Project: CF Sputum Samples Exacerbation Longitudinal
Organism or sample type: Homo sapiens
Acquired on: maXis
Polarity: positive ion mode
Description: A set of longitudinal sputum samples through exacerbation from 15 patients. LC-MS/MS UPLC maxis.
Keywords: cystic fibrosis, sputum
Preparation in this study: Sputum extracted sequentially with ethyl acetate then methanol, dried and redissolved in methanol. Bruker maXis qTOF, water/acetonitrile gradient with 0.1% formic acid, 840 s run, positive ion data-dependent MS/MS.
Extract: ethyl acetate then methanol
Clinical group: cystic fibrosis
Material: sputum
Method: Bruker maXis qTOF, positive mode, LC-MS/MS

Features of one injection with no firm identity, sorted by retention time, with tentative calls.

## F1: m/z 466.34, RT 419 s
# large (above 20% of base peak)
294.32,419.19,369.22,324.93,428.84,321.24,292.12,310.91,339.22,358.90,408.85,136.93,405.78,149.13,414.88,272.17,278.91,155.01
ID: Best ion formula, uncertain: C23H49NO6P+. A better scan would help confirm this.

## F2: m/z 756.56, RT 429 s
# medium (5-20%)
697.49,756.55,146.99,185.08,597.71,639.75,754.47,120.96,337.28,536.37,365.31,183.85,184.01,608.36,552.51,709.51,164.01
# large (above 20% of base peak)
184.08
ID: Tentatively the lipid PC 34:3 (C42H78NO8P, [M+H]+). A better scan would help confirm this. Confidence 0.65.

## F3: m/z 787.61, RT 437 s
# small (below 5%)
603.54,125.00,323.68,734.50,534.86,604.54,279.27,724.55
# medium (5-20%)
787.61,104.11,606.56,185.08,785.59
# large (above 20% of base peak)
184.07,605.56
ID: Best ion formula, uncertain: C44H85NO8P+. What was isolated is the M+1 isotope of that ion. Confidence 0.66.

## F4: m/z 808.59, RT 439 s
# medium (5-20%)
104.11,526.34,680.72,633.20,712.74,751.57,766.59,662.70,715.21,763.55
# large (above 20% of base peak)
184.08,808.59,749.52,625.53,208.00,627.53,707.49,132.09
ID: Best ion formula, uncertain: C46H83NO8P+.

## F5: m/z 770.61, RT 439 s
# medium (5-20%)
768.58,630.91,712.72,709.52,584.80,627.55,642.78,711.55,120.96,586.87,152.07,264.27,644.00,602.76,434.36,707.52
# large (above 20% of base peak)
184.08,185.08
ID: Composition C44H85NO7P+; not identified further. A better scan would help confirm this.

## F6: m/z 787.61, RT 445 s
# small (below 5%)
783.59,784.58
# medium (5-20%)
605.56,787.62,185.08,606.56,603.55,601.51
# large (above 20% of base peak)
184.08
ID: Best ion formula, uncertain: C44H85NO8P+. What was isolated is the M+1 isotope of that ion. Confidence 0.76.

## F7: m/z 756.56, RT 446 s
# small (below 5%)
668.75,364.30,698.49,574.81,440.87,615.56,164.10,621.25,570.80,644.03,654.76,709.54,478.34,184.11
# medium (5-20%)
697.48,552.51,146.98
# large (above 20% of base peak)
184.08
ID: Tentatively the lipid PC 34:3 (C42H78NO8P, [M+H]+). A better scan would help confirm this. Confidence 0.62.

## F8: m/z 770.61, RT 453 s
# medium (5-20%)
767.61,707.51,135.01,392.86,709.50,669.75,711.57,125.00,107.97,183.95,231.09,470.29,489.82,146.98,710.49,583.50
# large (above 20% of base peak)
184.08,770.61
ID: Tentatively the lipid PC O-36:3 (C44H84NO7P, [M+H]+).

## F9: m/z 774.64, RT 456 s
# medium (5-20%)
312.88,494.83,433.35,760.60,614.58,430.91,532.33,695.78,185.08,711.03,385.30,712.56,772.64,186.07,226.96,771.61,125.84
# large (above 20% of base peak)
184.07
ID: C44H89NO7P+; most likely C44H88NO7P as [M+H]+. No structure assigned. Likely class: Glycerophospholipids. Confidence 0.74.

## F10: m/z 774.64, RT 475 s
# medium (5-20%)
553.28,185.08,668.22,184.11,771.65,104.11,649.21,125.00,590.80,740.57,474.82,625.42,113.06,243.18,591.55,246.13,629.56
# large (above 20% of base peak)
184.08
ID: C44H89NO7P+; most likely C44H88NO7P as [M+H]+. No structure assigned. Confidence 0.74.

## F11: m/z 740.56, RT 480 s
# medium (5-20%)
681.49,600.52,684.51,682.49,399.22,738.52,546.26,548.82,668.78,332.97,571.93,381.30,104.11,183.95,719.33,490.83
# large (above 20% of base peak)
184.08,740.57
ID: Best ion formula, uncertain: C40H80NNaO7P+. Another ion of the same compound would help confirm this.

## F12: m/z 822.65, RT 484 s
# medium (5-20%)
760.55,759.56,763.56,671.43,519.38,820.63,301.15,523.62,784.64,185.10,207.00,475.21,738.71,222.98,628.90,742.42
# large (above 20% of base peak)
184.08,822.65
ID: Best ion formula, uncertain: C48H89NO7P+. A better scan would help confirm this.

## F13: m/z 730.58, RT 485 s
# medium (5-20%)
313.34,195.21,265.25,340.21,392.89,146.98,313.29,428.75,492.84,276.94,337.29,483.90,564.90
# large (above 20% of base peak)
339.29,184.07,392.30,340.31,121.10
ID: Best ion formula, uncertain: C41H81NO7P+. A better scan would help confirm this.

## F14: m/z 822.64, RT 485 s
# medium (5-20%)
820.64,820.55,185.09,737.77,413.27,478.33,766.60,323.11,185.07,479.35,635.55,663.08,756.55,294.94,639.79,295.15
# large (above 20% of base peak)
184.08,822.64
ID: Tentatively the lipid PC O-40:5 (C48H88NO7P, [M+H]+). A better scan would help confirm this. Confidence 0.69.

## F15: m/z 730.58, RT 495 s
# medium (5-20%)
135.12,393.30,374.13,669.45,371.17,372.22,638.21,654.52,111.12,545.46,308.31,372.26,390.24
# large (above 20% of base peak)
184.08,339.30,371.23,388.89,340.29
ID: Best ion formula, uncertain: C41H81NO7P+. A better scan would help confirm this.

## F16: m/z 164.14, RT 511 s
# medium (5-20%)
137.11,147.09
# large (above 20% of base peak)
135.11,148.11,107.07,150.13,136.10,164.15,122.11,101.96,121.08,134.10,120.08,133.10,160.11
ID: Composition C11H18N+; not identified further. A better scan would help confirm this.

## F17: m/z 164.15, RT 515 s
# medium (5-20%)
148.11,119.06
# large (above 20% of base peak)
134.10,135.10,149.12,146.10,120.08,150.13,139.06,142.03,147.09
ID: Best ion formula, uncertain: C11H18N+. A better scan would help confirm this.

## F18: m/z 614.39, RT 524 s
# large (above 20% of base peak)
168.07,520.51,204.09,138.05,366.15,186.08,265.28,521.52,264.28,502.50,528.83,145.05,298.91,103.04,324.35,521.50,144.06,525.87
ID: Best ion formula, uncertain: C32H56NO10+. A better scan would help confirm this.

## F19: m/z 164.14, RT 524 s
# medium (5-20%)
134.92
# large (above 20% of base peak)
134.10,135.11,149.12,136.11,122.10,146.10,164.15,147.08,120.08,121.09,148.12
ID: C11H18N+; most likely C11H17N as [M+H]+. No structure assigned.

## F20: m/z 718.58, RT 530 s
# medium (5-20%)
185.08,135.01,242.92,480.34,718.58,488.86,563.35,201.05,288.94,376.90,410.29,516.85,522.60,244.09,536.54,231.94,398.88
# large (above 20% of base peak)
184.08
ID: Best ion formula, uncertain: C40H81NO7P+. Confidence 0.57.

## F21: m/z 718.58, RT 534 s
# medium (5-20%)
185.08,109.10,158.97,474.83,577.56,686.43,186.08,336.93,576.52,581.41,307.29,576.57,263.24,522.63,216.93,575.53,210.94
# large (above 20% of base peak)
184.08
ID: Best ion formula, uncertain: C40H81NO7P+. A better scan would help confirm this. Confidence 0.90.

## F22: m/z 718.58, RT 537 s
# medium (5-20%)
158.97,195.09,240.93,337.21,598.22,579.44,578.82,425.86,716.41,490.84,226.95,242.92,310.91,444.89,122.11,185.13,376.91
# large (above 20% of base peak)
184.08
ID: Best ion formula, uncertain: C40H81NO7P+. A better scan would help confirm this. Confidence 0.89.

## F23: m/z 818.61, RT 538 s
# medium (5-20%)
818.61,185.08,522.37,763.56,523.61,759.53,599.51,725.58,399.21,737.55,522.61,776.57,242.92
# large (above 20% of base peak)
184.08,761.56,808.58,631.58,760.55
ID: Best ion formula, uncertain: C48H85NO7P+. A better scan would help confirm this.

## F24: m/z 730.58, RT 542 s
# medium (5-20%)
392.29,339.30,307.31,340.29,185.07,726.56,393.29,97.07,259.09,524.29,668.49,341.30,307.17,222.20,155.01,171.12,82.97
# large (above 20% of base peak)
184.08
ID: Best ion formula, uncertain: C41H81NO7P+.

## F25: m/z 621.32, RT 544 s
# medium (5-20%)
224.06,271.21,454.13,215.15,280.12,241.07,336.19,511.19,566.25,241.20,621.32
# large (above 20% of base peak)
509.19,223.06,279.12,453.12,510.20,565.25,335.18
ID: Best ion formula, uncertain: C33H51O7P2+. A better scan would help confirm this. Confidence 0.67.
Candidates for C33H50O7P2 [M+H]+, with the chance of each: CC(C)(C)c1ccc(OP2OCC3(CO2)COP(=O)(Oc2ccc(C(C)(C)C)cc2C(C)(C)C)OC3)c(C(C)(C)C)c1, p=0.18; other, p=0.82
